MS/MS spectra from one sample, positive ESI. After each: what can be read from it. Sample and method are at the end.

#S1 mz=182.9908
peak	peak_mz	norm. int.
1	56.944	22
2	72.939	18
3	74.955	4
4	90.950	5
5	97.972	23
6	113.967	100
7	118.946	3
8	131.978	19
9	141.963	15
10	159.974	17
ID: Likely inorganic or metal-containing ion. (p = 0.80). RT 527 s.

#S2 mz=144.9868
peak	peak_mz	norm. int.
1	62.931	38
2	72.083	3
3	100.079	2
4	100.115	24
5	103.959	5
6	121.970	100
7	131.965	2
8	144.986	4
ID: Likely inorganic or metal-containing ion. (p = 0.80). RT 528 s.

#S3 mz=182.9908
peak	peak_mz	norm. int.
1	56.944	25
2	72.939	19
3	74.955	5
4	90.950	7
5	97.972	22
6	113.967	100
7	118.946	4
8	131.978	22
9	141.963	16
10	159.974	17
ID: Likely inorganic or metal-containing ion. (p = 0.80). RT 531 s.

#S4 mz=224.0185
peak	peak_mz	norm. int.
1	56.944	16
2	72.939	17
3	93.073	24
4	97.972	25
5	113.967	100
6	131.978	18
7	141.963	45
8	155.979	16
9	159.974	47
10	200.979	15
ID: Likely inorganic or metal-containing ion. (p = 0.80). RT 531 s.

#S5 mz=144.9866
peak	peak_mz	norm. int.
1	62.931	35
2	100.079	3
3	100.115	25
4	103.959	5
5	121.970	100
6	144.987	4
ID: Likely inorganic or metal-containing ion. (p = 0.80). RT 532 s.

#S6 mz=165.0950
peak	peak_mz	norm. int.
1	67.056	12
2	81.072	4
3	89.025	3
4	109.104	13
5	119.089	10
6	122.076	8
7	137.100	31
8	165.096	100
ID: Neutral losses: CO to 137.100, CH2O2 to 119.089. RT 532 s.

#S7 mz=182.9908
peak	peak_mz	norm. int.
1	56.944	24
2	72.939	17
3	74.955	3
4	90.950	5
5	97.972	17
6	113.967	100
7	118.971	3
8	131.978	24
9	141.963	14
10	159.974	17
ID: Likely inorganic or metal-containing ion. (p = 0.80). RT 535 s.

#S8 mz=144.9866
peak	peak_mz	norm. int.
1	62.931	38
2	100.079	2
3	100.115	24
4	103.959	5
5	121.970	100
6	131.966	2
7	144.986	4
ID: Likely inorganic or metal-containing ion. (p = 0.80). RT 535 s.

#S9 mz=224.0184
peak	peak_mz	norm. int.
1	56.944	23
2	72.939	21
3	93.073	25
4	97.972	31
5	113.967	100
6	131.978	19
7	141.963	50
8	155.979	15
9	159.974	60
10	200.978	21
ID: Likely inorganic or metal-containing ion. (p = 0.80). RT 537 s.

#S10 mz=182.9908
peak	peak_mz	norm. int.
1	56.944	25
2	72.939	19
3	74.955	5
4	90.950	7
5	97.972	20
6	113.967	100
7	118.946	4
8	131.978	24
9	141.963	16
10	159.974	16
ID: Likely inorganic or metal-containing ion. (p = 0.80). RT 538 s.

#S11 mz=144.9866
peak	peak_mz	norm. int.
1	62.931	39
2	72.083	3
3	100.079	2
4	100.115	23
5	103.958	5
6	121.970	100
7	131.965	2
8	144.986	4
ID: Likely inorganic or metal-containing ion. (p = 0.80). RT 539 s.

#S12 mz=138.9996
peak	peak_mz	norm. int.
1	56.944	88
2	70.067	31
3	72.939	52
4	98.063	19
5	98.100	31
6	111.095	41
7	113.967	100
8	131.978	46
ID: Likely inorganic or metal-containing ion. (p = 0.80). RT 541 s.

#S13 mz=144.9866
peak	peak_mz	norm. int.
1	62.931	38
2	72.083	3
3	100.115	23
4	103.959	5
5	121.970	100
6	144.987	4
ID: Likely inorganic or metal-containing ion. (p = 0.80). RT 542 s.

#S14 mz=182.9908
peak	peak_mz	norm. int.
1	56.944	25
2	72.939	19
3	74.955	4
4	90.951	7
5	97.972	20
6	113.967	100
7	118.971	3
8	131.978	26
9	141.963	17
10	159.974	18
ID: Likely inorganic or metal-containing ion. (p = 0.80). RT 542 s.

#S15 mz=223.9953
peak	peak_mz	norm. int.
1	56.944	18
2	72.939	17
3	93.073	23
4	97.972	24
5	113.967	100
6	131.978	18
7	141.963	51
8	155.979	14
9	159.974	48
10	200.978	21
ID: Likely inorganic or metal-containing ion. (p = 0.80). RT 544 s.

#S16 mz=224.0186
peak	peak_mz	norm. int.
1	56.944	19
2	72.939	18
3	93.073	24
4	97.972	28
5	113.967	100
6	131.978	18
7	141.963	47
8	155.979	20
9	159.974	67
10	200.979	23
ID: Likely inorganic or metal-containing ion. (p = 0.80). RT 545 s.

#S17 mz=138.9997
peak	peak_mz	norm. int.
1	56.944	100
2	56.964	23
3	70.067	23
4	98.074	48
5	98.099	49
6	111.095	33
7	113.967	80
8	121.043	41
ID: Likely inorganic or metal-containing ion. A better scan would help confirm this. (p = 0.78). RT 545 s.

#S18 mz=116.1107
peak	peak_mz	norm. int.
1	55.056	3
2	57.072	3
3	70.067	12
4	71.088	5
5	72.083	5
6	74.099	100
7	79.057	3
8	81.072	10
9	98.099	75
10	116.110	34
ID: Neutral losses: H2O to 98.099, H2O + NH3 to 81.072. RT 545 s.

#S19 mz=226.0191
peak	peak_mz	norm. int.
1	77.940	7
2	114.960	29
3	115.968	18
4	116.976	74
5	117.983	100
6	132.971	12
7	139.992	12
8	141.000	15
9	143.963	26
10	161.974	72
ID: Likely inorganic or metal-containing ion. (p = 0.80). RT 545 s.

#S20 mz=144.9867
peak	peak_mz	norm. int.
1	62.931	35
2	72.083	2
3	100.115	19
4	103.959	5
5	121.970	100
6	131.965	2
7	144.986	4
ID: Likely inorganic or metal-containing ion. (p = 0.80). RT 546 s.

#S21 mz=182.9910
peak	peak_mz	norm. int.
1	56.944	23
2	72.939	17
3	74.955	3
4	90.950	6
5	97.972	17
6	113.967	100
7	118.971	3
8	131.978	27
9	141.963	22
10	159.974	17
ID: Likely inorganic or metal-containing ion. (p = 0.80). RT 547 s.

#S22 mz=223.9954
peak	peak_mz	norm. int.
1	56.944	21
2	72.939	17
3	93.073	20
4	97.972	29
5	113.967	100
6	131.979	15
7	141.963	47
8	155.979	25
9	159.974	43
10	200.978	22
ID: Likely inorganic or metal-containing ion. (p = 0.80). RT 547 s.

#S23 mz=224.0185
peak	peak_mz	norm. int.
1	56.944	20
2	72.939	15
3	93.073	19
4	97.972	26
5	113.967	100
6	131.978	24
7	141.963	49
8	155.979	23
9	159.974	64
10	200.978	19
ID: Likely inorganic or metal-containing ion. (p = 0.80). RT 548 s.

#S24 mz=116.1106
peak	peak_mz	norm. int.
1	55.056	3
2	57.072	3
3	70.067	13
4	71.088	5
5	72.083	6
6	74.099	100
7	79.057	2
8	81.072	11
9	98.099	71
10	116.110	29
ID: Neutral losses: H2O to 98.099, H2O + NH3 to 81.072. RT 549 s.

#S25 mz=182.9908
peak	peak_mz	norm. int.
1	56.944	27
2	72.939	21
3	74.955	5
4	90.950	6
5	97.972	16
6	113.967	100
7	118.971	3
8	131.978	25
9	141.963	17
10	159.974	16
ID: Likely inorganic or metal-containing ion. (p = 0.80). RT 550 s.

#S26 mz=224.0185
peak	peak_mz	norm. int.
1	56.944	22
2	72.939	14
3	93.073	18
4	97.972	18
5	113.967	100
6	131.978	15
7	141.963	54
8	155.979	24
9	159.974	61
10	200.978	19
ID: Likely inorganic or metal-containing ion. (p = 0.80). RT 552 s.

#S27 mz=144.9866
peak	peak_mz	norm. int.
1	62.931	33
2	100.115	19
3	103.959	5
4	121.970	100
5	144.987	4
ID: Likely inorganic or metal-containing ion. (p = 0.80). RT 553 s.

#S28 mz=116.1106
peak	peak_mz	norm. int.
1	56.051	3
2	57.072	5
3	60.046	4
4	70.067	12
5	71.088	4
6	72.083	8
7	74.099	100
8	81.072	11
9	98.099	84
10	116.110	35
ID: Neutral losses: H2O to 98.099, H2O + NH3 to 81.072. RT 554 s.

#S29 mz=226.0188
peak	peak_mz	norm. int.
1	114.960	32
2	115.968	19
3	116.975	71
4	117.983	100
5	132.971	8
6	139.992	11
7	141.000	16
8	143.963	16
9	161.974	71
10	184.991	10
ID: Likely inorganic or metal-containing ion. (p = 0.80). RT 554 s.

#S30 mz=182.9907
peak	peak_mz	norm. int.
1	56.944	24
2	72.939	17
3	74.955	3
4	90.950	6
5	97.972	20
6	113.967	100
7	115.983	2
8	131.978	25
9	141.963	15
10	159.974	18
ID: Likely inorganic or metal-containing ion. (p = 0.80). RT 554 s.

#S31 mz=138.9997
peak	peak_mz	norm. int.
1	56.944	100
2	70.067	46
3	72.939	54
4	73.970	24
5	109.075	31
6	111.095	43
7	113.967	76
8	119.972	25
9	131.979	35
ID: Likely inorganic or metal-containing ion. (p = 0.80). RT 556 s.

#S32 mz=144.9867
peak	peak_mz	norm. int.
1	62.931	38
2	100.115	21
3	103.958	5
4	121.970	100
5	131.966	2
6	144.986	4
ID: Likely inorganic or metal-containing ion. (p = 0.80). RT 556 s.

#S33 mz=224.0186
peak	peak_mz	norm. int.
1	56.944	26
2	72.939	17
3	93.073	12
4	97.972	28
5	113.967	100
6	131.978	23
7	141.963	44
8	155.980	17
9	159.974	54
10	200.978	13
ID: Likely inorganic or metal-containing ion. (p = 0.80). RT 557 s.

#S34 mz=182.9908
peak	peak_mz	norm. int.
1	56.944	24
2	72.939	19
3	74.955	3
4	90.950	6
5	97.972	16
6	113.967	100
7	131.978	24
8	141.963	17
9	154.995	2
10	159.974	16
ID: Likely inorganic or metal-containing ion. (p = 0.80). RT 558 s.

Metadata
Sample origin: Mus musculus
Mass spectrometer: Q Exactive
Data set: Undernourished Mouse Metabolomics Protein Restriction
